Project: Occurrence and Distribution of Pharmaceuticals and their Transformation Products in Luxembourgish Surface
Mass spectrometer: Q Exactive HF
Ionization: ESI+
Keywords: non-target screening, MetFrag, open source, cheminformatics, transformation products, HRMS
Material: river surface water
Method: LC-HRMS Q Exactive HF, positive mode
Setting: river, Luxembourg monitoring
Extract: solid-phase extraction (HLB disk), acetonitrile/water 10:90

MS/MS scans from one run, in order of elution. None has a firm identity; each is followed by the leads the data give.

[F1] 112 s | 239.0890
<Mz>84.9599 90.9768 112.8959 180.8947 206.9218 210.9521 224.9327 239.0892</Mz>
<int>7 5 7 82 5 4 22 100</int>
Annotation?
Ion formula C10H16NaO5+; adduct and structure open. This ion alone may not settle the call. Much of the strong signal is not assigned to this ion.

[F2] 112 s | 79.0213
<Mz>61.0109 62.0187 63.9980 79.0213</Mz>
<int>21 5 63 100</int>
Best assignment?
C2H6OS, seen as [M+H]+; assigned to Dimethyl sulfoxide, C[S+](C)[O-]. Confidence 0.90.
Peaks:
  m/z 61.0109 C2H5S+
  m/z 79.0213 precursor
Ranked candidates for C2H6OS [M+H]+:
  Dimethyl sulfoxide, C[S+](C)[O-] 0.90
  other 0.10

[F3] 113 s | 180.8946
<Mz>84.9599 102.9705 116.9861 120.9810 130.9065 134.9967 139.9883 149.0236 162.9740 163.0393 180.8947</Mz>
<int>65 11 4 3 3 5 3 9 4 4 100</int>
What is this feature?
Likely inorganic or metal-containing ion. Confidence 0.80.

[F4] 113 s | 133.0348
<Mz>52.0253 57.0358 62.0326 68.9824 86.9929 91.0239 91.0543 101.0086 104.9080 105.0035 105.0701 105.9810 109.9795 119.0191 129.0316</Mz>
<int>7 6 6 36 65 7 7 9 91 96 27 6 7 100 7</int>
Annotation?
Probably not a sample metabolite as such: magnesium adduct ion, MgC3H9O4+. Confidence 0.66.

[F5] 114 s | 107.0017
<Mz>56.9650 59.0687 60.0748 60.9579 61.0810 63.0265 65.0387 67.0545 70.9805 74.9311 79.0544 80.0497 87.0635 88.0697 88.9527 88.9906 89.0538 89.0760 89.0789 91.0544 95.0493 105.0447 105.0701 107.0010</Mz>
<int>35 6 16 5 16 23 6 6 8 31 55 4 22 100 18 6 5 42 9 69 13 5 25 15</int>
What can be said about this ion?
Likely inorganic or metal-containing ion. A better scan would help confirm this. Confidence 0.78.

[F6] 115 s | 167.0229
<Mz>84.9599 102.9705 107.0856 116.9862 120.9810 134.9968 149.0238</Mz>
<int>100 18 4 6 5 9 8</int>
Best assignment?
Probably not a sample metabolite as such: calcium adduct ion, CaC3H11O5+. Confidence 0.93.

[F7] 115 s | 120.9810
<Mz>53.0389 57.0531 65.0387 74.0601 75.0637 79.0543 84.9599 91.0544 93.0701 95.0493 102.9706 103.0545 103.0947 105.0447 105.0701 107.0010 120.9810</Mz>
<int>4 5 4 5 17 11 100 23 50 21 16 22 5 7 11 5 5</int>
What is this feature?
Likely inorganic or metal-containing ion. A better scan would help confirm this. Confidence 0.78.

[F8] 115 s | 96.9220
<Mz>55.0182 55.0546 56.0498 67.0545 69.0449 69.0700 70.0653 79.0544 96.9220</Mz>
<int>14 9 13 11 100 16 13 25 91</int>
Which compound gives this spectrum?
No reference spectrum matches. Formula: undetermined.

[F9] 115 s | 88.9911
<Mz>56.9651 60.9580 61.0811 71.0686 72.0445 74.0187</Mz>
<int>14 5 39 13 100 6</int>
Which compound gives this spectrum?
Likely inorganic or metal-containing ion. A better scan would help confirm this. Confidence 0.75.

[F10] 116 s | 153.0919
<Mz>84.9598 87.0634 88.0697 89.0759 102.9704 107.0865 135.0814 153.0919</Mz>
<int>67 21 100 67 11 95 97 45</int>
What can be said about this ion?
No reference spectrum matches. Formula: undetermined. Mass differences fit H2O to 135.0814, CH2O2 to 107.0865, CH2O2 + H2O to 89.0759. Low-mass fragments fit 135.0814 C9H11O+, 107.0865 C8H11+.

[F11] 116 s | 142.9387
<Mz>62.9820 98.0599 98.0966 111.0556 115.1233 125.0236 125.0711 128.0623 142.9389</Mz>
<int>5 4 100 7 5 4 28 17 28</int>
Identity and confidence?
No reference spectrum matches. Formula: undetermined.

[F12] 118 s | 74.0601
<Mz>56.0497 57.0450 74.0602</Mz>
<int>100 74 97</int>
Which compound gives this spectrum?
Ion C3H8NO+, likely [M+H]+ of C3H7NO; structure open. Confidence 0.98.
Peaks:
  m/z 56.0497 C3H6N+
  m/z 74.0602 precursor
Ranked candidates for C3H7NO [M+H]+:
  N-Methylacetamide, CNC(C)=O 0.18
  Dimethylformamide, CN(C)C=O 0.08
  Oxazolidine, C1COCN1 0.05
  Acetone oxime, CC(C)=NO 0.05
  Propanamide, CCC(N)=O 0.04
  other 0.60

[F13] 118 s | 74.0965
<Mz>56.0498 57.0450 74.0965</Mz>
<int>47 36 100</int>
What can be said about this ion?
Ion formula C4H12N+; adduct and structure open.

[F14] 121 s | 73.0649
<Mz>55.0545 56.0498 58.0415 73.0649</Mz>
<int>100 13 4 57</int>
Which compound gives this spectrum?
Ion C4H9O+, likely [M+H]+ of C4H8O; structure open. Confidence 0.95.
Peaks:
  m/z 55.0545 C4H7+
  m/z 73.0649 precursor
Ranked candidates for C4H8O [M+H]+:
  2-methylpropanal, CC(C)C=O 0.15
  Butanone, CCC(C)=O 0.15
  Butanal, CCCC=O 0.14
  other 0.56

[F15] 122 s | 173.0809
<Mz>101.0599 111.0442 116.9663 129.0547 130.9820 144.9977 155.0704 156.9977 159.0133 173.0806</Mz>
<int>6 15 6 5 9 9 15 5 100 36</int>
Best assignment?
Ion formula C8H13O4+; adduct and structure open. Possibly formed in the source. Much of the strong signal is not assigned to this ion.

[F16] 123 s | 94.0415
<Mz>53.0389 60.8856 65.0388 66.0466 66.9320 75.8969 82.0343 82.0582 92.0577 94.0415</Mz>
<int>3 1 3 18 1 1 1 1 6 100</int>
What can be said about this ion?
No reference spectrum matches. Formula: undetermined. Mass differences fit CO to 66.0466. Low-mass fragments fit 65.0388 C5H5+, 53.0389 C4H5+.
